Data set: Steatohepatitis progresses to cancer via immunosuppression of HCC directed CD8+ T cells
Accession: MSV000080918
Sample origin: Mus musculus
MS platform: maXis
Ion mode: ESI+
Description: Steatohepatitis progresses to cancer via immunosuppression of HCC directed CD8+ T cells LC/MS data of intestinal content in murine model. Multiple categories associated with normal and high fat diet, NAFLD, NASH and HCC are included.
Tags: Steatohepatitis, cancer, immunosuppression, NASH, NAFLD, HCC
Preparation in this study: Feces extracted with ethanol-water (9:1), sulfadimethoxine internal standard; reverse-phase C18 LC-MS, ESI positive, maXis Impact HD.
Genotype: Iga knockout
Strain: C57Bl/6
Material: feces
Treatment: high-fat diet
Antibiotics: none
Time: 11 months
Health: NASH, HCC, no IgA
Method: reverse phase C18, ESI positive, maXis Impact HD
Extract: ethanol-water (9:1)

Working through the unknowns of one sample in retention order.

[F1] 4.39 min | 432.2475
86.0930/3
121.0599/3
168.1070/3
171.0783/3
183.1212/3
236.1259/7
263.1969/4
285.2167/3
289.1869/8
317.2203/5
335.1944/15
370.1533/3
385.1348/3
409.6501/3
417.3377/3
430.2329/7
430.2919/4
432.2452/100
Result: Ion formula probably C21H35N3NaO5+. A better scan would help confirm this.

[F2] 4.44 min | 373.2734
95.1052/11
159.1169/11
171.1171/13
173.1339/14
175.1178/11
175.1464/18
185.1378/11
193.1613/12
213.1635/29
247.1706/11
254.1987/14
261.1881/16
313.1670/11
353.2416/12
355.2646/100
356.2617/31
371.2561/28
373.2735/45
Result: The ion is C24H37O3+.

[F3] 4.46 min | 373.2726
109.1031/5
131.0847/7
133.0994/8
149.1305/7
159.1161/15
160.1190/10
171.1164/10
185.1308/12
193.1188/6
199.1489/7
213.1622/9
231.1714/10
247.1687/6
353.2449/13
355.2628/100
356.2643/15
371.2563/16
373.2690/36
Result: Peaks explained: 185.1308 C14H17+, 171.1164 C13H15+, 159.1161 C12H15+. The ion is C24H37O3+.

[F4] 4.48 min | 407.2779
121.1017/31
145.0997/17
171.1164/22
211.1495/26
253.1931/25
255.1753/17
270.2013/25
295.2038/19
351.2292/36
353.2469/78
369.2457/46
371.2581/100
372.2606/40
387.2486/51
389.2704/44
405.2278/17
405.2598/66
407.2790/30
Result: Main product ions: 295.2038 C21H27O+, 171.1164 C13H15+, 145.0997 C11H13+. The ion is C24H39O5+.

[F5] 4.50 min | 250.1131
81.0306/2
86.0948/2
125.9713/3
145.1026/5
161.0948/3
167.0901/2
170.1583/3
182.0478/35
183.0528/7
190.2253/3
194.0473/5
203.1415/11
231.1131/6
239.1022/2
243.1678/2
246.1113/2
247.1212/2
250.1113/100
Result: Tentatively N-(3-methylbut-2-enyl)-2-methylsulfanyl-7H-purin-6-amine, CSc1nc(NCC=C(C)C)c2[nH]cnc2n1 (C11H15N5S, [M+H]+). A better scan would help confirm this.
Chance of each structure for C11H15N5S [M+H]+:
  0.54 N-(3-methylbut-2-enyl)-2-methylsulfanyl-7H-purin-6-amine, CSc1nc(NCC=C(C)C)c2[nH]cnc2n1
  0.46 other

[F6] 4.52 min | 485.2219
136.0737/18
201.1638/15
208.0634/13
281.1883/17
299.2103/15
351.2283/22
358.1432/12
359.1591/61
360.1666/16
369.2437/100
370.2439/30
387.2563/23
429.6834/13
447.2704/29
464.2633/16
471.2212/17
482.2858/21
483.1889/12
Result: Ion formula probably C24H37O8S+. A better scan would help confirm this. Some main peaks are unassigned, so the spectrum may be mixed.

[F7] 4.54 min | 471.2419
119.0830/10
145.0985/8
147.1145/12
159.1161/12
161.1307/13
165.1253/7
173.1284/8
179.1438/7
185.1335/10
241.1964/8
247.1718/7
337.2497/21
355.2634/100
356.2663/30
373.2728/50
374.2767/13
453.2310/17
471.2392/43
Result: Assigned ions: 373.2728 C24H37O3+, 355.2634 C21H39O2S+. Ion formula probably C24H39O7S+. Class: Steroids and steroid derivatives.

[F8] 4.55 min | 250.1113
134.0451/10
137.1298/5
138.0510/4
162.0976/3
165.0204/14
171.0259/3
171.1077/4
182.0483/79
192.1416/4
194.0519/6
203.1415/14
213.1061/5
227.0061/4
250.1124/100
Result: Losses from the precursor: C5H8 to 182.0483. By mass alone: 134.0451 C5H4N5+. No confident formula. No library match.

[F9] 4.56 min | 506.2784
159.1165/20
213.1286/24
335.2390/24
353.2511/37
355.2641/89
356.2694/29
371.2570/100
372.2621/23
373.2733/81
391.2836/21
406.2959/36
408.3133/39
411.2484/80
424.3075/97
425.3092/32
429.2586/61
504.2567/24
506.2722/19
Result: The ion is C24H44NO8S+. A better scan would help confirm this.

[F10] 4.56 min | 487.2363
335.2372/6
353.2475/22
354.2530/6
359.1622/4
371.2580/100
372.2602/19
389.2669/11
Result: C24H39O8S+; most likely C24H38O8S as [M+H]+. No structure assigned. Class: Steroids and steroid derivatives.
Chance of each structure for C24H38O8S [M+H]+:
  0.32 CC(CCC(=O)O)C1CCC2C3C(OS(=O)(=O)O)CC4CC(=O)CCC4(C)C3CC(O)C12C
  0.04 CC(CCC(=O)O)C1CCC2C3C(O)CC4CC(=O)CCC4(C)C3CC(OS(=O)(=O)O)C12C (in silico)
  0.03 CC(CCC(=O)O)C1CCC2C3C(O)C=C4CC(OS(=O)(=O)O)CCC4(C)C3CC(O)C12C (in silico)
  0.61 other

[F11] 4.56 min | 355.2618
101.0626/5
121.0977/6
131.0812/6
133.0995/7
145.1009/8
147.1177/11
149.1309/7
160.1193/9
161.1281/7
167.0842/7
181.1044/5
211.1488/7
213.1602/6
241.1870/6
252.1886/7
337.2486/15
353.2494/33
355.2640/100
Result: Losses from the precursor: H2O to 337.2486. By mass alone: 149.1309 C11H17+, 145.1009 C11H13+, 133.0995 C10H13+. No confident formula. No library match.

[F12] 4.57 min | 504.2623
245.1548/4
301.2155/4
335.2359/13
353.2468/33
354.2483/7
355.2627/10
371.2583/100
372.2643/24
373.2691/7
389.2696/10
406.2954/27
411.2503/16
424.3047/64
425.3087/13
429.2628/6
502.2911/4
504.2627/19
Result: Losses from the precursor: SO3 to 424.3047. Ion formula probably C24H42NO8S+. A better scan would help confirm this.

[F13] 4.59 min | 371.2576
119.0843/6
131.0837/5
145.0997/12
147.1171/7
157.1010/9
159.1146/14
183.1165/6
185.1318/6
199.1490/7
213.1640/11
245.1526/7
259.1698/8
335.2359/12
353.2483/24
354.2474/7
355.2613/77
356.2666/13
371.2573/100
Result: The ion is C24H35O3+. A better scan would help confirm this.

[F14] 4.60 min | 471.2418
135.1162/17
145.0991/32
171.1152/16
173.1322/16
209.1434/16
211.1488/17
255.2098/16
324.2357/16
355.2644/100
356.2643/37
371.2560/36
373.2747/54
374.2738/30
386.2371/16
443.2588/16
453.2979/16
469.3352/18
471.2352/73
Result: By mass alone: 171.1152 C13H15+, 135.1162 C10H15+. No confident formula. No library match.

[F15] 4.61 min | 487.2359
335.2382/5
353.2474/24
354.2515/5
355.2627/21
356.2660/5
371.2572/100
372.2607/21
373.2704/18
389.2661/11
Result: Fragments: 371.2572 C21H39O3S+, 355.2627 C21H39O2S+, 353.2474 C21H37O2S+. C24H39O8S+; most likely C24H38O8S as [M+H]+. No structure assigned.
Chance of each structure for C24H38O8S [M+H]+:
  0.25 CC(CCC(=O)O)C1CCC2C3C(OS(=O)(=O)O)CC4CC(=O)CCC4(C)C3CC(O)C12C
  0.75 other

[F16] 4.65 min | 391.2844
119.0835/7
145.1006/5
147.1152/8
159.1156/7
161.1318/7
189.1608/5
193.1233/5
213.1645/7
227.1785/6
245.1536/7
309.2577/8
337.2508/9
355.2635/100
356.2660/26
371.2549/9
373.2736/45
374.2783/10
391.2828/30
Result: The ion is C24H39O4+. A better scan would help confirm this.

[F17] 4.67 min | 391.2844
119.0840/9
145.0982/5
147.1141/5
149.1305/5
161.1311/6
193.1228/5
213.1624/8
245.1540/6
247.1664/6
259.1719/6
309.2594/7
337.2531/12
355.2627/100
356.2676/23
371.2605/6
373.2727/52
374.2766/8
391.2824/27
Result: Losses from the precursor: H2O to 373.2727. The ion is C24H39O4+. A better scan would help confirm this.

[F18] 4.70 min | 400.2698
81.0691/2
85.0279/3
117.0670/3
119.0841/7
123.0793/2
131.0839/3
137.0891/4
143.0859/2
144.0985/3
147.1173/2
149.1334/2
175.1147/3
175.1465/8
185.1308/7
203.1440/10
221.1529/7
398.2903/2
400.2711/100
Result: By mass alone: 131.0839 C10H11+, 119.0841 C9H11+, 85.0279 C4H5O2+, 81.0691 C6H9+. No confident formula. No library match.

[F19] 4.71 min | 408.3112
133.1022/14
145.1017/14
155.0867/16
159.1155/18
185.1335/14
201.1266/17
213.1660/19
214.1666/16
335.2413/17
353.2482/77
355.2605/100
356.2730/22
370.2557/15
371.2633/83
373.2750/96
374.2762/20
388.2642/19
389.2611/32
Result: Fragment formulas: 355.2605 C24H35O2+, 201.1266 C14H17O+, 159.1155 C12H15+. Ion formula probably C24H42NO4+.

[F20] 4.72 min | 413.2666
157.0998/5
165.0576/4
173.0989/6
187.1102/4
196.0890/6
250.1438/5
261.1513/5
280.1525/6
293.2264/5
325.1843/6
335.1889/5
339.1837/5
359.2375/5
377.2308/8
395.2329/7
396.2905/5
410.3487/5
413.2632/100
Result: Ion formula probably C24H38NaO4+. A better scan would help confirm this.

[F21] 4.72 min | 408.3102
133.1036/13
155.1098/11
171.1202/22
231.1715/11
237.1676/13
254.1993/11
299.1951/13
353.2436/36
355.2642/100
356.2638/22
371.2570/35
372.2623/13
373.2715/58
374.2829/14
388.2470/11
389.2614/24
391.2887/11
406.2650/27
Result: Losses from the precursor: H2O + NH3 to 373.2715. The ion is C24H42NO4+. Some main peaks are unassigned, so the spectrum may be mixed.

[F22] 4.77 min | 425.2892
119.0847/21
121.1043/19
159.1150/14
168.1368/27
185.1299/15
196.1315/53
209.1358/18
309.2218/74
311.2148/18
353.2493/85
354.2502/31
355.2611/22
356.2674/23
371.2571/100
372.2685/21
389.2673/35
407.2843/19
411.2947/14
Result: Assigned ions: 389.2673 C24H37O4+, 371.2571 C24H35O3+. Ion formula probably C24H41O6+.

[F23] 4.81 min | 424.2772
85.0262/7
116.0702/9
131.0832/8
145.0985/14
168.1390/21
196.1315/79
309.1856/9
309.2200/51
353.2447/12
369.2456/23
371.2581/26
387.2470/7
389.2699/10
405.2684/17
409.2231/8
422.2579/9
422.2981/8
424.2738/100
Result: By mass alone: 116.0702 C5H10NO2+. No confident formula. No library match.

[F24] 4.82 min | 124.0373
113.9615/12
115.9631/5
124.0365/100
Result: Likely inorganic or metal-containing ion. A better scan would help confirm this.

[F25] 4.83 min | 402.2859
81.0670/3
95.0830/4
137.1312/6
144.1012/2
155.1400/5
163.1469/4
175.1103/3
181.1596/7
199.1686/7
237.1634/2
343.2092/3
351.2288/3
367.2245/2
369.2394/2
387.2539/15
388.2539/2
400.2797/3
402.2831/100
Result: Losses from the precursor: C3H9N to 343.2092. By mass alone: 163.1469 C12H19+, 144.1012 C7H14NO2+, 137.1312 C10H17+. No confident formula. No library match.
